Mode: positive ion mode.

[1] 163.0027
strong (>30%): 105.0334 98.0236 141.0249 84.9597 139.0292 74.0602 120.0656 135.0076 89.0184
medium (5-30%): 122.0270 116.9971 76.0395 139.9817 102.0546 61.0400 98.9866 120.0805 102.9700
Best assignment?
Precursor loses CO to 135.0076, CH2O2 to 116.9971, CH2O2 + H2O to 98.9866. Low-mass fragments fit 98.0236 C4H4NO2+. Elutes at 4.3 min.

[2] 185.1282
strong (>30%): 126.0912 [C7H12NO+ (C2H5NO lost)] 84.9597
medium (5-30%): 163.0025 125.1072 [C7H13N2+ (C2H4O2 lost)] 135.0075 185.1282 [precursor] 116.9970 143.1178 [C7H15N2O+ (C2H2O lost)] 102.9701 98.0599 [C5H8NO+ (C4H9NO lost)] 98.9865 100.0756 [C5H10NO+ (C4H7NO lost)] 120.9808 144.9919 142.1588
weak (<5%): 126.0552 [C6H8NO2+ (C3H9N lost)] 149.0708 181.0131
Which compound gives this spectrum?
Likely formula C9H16N2O2 ([M+H]+, ion C9H17N2O2+). Estimated probability 0.76. Elutes at 4.4 min.
Possible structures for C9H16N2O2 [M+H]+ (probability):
- N-[3-(2-oxopyrrolidin-1-yl)propyl]acetamide, CC(=O)NCCCN1CCCC1=O 46%
- other 54%

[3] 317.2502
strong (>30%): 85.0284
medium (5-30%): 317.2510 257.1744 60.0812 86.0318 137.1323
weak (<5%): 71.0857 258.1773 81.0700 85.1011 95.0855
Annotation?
Best ion formula, uncertain: C17H34NO4+. What was isolated is the M+1 isotope of that ion. Estimated probability 0.72. Elutes at 4.4 min.

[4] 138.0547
strong (>30%): 56.9652 138.0549 [precursor] 96.0443 [C5H6NO+ (C2H2O lost)] 110.0600 [C6H8NO+ (CO lost)]
medium (5-30%): 121.0396 82.0652 [C5H8N+ (C2O2 lost)] 83.0491 [C5H7O+ (C2HNO lost)] 95.0491 [C6H7O+ (HNCO lost)] 69.0338 [C4H5O+ (C3H3NO lost)] 67.0545 [C5H7+ (C2HNO2 lost)] 128.9506 81.0700 121.0288 [C7H5O2+ (NH3 lost)] 122.0603 79.0544 [C6H7+ (CHNO2 lost)] 61.0400 97.0283 [C5H5O2+ (C2H3N lost)] 120.0442 [C7H6NO+ (H2O lost)]
Which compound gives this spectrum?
Composition C7H8NO2+; not identified further. Estimated probability 0.97. Elutes at 4.4 min.

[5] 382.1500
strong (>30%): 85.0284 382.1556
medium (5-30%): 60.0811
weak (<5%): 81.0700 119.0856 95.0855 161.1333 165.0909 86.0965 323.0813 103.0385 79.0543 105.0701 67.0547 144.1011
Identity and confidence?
Low-mass fragments fit 85.0284 C4H5O2+, 60.0811 C3H10N+. Often a marker: 85.0284 (the acylcarnitine marker); isomers are possible. Elutes at 4.4 min.

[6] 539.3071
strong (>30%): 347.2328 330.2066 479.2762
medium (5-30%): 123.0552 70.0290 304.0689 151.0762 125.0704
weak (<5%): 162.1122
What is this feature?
Low-mass fragments fit 123.0552 C6H7N2O+, 70.0290 C3H4NO+. Tentative formulas, best first: C26H43N4O8+ (score 0.20, explains 88%). Elutes at 4.4 min.

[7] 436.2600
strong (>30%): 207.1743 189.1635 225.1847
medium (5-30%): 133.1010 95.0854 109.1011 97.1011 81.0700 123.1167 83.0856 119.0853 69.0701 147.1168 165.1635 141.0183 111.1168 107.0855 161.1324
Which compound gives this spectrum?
Low-mass fragments fit 165.1635 C12H21+, 161.1324 C12H17+, 147.1168 C11H15+, 133.1010 C10H13+, 123.1167 C9H15+, 119.0853 C9H11+, 111.1168 C8H15+, 109.1011 C8H13+, 107.0855 C8H11+, 97.1011 C7H13+, 95.0854 C7H11+, 83.0856 C6H11+, 81.0700 C6H9+, 69.0701 C5H9+. Tentative formulas, best first: C24H39NO4P+ (score 0.24, explains 100%); C26H34N3O3+ (score 0.13, explains 96%). Elutes at 4.4 min.

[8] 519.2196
strong (>30%): 85.0284 [C4H5O2+] 342.2637
medium (5-30%): 343.2674 283.1902 [C16H27O4+] 343.1877 [C19H28NaO4+] 157.0492 [C7H9O4+] 284.1927 181.1582 [C12H21O+] 60.0812 389.2472 163.1482 [C12H19+] 519.2167 [precursor] 86.0318 343.1511 [C18H24NaO5+]
weak (<5%): 199.1691 [C12H23O2+] 121.1011 [C9H13+] 97.1010 73.0286
Annotation?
Likely formula C25H36O10 ([M+Na]+, ion C25H36NaO10+). This scan alone may not settle the call. Estimated probability 0.93. Elutes at 4.4 min.

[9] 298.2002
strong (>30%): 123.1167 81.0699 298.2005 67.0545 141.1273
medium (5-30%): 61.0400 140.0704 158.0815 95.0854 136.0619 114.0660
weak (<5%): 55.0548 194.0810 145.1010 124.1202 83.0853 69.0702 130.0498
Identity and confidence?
Low-mass fragments fit 158.0815 C7H12NO3+, 141.1273 C9H17O+, 123.1167 C9H15+, 95.0854 C7H11+, 81.0699 C6H9+, 67.0545 C5H7+. Tentative formulas, best first: C16H28NO4+ (score 0.47, explains 80%). Elutes at 4.4 min.

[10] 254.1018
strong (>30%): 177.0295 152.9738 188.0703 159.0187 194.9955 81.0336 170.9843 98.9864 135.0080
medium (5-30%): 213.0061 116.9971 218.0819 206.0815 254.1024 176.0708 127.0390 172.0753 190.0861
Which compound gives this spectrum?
Reads as calcium adduct ion (CaC6H20N3O5+). Estimated probability 0.61. Elutes at 4.4 min.

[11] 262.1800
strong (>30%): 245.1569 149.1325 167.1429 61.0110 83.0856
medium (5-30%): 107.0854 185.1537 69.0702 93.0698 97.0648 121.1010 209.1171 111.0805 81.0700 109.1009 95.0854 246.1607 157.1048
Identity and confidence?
Low-mass fragments fit 167.1429 C11H19O+, 149.1325 C11H17+, 121.1010 C9H13+, 111.0805 C7H11O+, 109.1009 C8H13+, 107.0854 C8H11+, 97.0648 C6H9O+, 95.0854 C7H11+, 93.0698 C7H9+, 83.0856 C6H11+, 81.0700 C6H9+, 69.0702 C5H9+. Elutes at 4.5 min.

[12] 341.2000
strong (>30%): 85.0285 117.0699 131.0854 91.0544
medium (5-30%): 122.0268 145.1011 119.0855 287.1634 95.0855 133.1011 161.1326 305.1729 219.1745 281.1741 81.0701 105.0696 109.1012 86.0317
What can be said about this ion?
Low-mass fragments fit 161.1326 C12H17+, 145.1011 C11H13+, 133.1011 C10H13+, 131.0854 C10H11+, 119.0855 C9H11+, 117.0699 C9H9+, 109.1012 C8H13+, 105.0696 C8H9+, 95.0855 C7H11+, 91.0544 C7H7+, 85.0285 C4H5O2+, 81.0701 C6H9+. Often a marker: 91.0544 (benzyl or tropylium); isomers are possible. Tentative formulas, best first: C16H29N4O2S+ (score 0.09, explains 84%). Elutes at 4.5 min.

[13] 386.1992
strong (>30%): 85.0284 [C4H5O2+] 160.0604 [C6H10NO4+] 114.0549 [C5H8NO2+] 69.0702 [C5H9+]
medium (5-30%): 322.1839 [C18H28NO2S+ (CH2O2 + H2O lost)] 308.1671 [C17H26NO2S+ (C2H6O3 lost)] 142.0500 [C6H8NO3+] 88.0392 [C3H6NO2+] 81.0699 [C6H9+] 95.0854 [C7H11+] 60.0812 [C3H10N+] 67.0545 [C5H7+] 109.1011 [C8H13+] 262.1609 119.0857 [C9H11+] 189.1634 [C14H21+] 105.0701 [C8H9+] 123.0266 [C7H7S+]
What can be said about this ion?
Best ion formula, uncertain: C19H32NO5S+. Estimated probability 0.81. Elutes at 4.5 min.

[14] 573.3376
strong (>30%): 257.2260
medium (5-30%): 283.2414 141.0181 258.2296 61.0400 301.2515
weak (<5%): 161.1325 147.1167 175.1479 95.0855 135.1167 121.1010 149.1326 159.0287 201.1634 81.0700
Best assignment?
Tentative formulas, best first: C28H49N2O10+ (score 0.46, explains 98%). Elutes at 4.5 min.

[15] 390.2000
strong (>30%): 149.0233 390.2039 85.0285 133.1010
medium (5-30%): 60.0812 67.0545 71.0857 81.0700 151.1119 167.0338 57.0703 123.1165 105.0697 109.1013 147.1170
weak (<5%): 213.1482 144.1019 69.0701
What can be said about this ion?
Low-mass fragments fit 151.1119 C10H15O+, 147.1170 C11H15+, 133.1010 C10H13+, 123.1165 C9H15+, 109.1013 C8H13+, 105.0697 C8H9+, 85.0285 C4H5O2+, 81.0700 C6H9+, 71.0857 C5H11+, 67.0545 C5H7+, 60.0812 C3H10N+, 57.0703 C4H9+. Often a marker: 85.0285 (the acylcarnitine marker); isomers are possible. Elutes at 4.5 min.

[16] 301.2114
strong (>30%): 130.0498 [C5H8NO3+] 129.0656 [C5H9N2O2+] 85.0284 [C4H5O2+] 147.0763 [C5H11N2O3+]
medium (5-30%): 84.0445 [C4H6NO+] 95.0854 [C7H11+] 83.0606 [C4H7N2+] 101.0710 [C4H9N2O+] 81.0699 [C6H9+] 172.1693 [C10H22NO+] 161.1326 [C12H17+] 71.0858 [C5H11+] 155.1427 [C10H19O+] 119.0857 [C9H11+] 93.0699 [C7H9+] 69.0702 [C5H9+] 133.1008 [C10H13+]
weak (<5%): 187.1482
Identity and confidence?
Tentatively Gln-C10:0, CCCCCCCCCC(=O)NC(CCC(N)=O)C(=O)O (C15H28N2O4, [M+H]+). Class: Carboxylic acids and derivatives. Estimated probability 0.63. Elutes at 4.5 min.
Possible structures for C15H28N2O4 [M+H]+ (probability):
- Gln-C10:0, CCCCCCCCCC(=O)NC(CCC(N)=O)C(=O)O 63%
- 2-amino-5-(decanoylamino)-5-oxopentanoic acid, CCCCCCCCCC(=O)NC(=O)CCC(N)C(=O)O 4%
- other 33%

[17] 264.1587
strong (>30%): 120.0807 [C8H10N+] 166.0861 [C9H12NO2+ (C6H10O lost)] 163.0024
medium (5-30%): 130.0500 [C5H8NO3+] 144.9921 71.0857 [C5H11+] 151.0754 [C9H11O2+]
weak (<5%): 149.0961 [C10H13O+] 84.0445 84.9598 99.0804 181.0124 205.0242 107.0856 119.0856 121.0842 137.0957 121.1010
Best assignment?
Likely Phe-C6:0, CCCCCC(=O)NC(Cc1ccccc1)C(=O)O or a close isomer (C15H21NO3, [M+H]+). Estimated probability 0.75. Elutes at 4.5 min.
Possible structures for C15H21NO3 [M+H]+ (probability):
- Phe-C6:0, CCCCCC(=O)NC(Cc1ccccc1)C(=O)O 42%
- other 58%

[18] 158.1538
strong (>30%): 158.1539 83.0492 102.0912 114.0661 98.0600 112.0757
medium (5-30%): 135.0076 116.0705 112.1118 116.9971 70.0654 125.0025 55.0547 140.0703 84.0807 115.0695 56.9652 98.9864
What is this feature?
Likely formula C9H19NO ([M+H]+, ion C9H20NO+). Elutes at 4.6 min.

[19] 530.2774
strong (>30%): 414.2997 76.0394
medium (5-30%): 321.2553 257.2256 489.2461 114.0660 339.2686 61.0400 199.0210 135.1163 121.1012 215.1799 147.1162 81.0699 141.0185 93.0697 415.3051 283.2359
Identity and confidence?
Composition C26H44NO8S+; not identified further. This scan alone may not settle the call. Elutes at 4.6 min.

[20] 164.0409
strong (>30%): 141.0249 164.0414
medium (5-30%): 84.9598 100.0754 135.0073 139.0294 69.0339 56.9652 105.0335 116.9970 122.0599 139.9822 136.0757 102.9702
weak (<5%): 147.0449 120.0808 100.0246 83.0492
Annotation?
Unassigned. Elutes at 4.6 min.

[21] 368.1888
strong (>30%): 122.0269 [C3H8NO2S+] 187.1473 [C14H19+] 131.0856 [C10H11+] 117.0698 [C9H9+] 91.0541 [C7H7+] 79.0544 [C6H7+] 105.0697 [C8H9+] 145.1013 [C11H13+] 93.0699 [C7H9+] 133.1010 [C10H13+]
medium (5-30%): 119.0854 [C9H11+] 81.0699 [C6H9+] 107.0855 [C8H11+] 159.1165 [C12H15+] 233.1536 [C15H21O2+] 121.1011 [C9H13+] 67.0545 [C5H7+] 114.0658
Identity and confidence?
Likely formula C19H29NO4S ([M+H]+, ion C19H30NO4S+). Estimated probability 0.79. Elutes at 4.6 min.

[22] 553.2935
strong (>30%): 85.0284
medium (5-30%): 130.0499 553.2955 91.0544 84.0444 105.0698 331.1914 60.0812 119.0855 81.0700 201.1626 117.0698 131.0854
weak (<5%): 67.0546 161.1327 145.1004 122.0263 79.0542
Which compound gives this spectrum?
Low-mass fragments fit 131.0854 C10H11+, 130.0499 C5H8NO3+, 119.0855 C9H11+, 117.0698 C9H9+, 105.0698 C8H9+, 91.0544 C7H7+, 85.0284 C4H5O2+, 84.0444 C4H6NO+, 81.0700 C6H9+, 60.0812 C3H10N+. Often a marker: 85.0284 (the acylcarnitine marker); isomers are possible. Tentative formulas, best first: C28H45N2O7S+ (score 0.37, explains 96%). Elutes at 4.6 min.

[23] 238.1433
strong (>30%): 181.0857 [C10H13O3+ (C3H7N lost)] 135.0803 [C9H11O+] 178.1224 [C11H16NO+ (C2H4O2 lost)] 177.0293 154.9708 238.1432 [precursor]
medium (5-30%): 116.9968 182.0891 172.9814 135.0074 98.9863 134.0964 [C9H12N+] 220.0973 70.0654 [C4H8N+] 136.0835 177.9671 159.0190 192.1020 [C11H14NO2+ (C2H6O lost)]
Annotation?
Best ion formula, uncertain: C13H20NO3+. Estimated probability 0.83. Elutes at 4.6 min.

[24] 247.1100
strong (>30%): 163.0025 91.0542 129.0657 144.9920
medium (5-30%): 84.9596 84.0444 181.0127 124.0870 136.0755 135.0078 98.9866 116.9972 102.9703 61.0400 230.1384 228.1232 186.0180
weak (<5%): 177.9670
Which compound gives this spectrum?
Low-mass fragments fit 129.0657 C5H9N2O2+, 91.0542 C7H7+, 84.0444 C4H6NO+. Often a marker: 91.0542 (benzyl or tropylium), 84.0444 (glutamate or glutamine fragment); isomers are possible. Elutes at 4.7 min.

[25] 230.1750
strong (>30%): 142.1590 [C9H20N+ (C3H4O3 lost)]
medium (5-30%): 185.1282 81.0700 [C6H9+] 147.1170 [C11H15+ (CH9NO3 lost)] 70.0654 [C4H8N+] 188.1645 [C10H22NO2+ (C2H2O lost)] 156.0652 184.1699 [C11H22NO+ (CH2O2 lost)] 142.0862 [C7H12NO2+ (C5H12O lost)] 125.1072 147.0248 126.0913 [C7H12NO+] 166.9949 166.9512
weak (<5%): 83.0856 [C6H11+] 123.1169 [C9H15+] 69.0701 [C5H9+] 133.1003 [C10H13+ (C2H11NO3 lost)]
What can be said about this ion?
[M+H]+ of C12H23NO3, probably 2-acetamidodecanoic acid, CCCCCCCCC(NC(C)=O)C(=O)O. Class: Carboxylic acids and derivatives. Estimated probability 0.71. Elutes at 4.8 min.
Possible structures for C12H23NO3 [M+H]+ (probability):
- 2-acetamidodecanoic acid, CCCCCCCCC(NC(C)=O)C(=O)O 71%
- other 29%

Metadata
Organism or sample type: Homo sapiens
Acquired on: Q Exactive
Preparation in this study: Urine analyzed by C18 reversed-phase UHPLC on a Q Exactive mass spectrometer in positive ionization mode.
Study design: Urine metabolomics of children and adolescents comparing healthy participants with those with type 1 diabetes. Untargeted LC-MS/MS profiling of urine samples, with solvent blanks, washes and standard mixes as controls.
Method: C18 RP-UHPLC positive mode, Q Exactive
Clinical group: type 1 diabetes
Material: urine
Title: SEED Grants - - Urine
Accession: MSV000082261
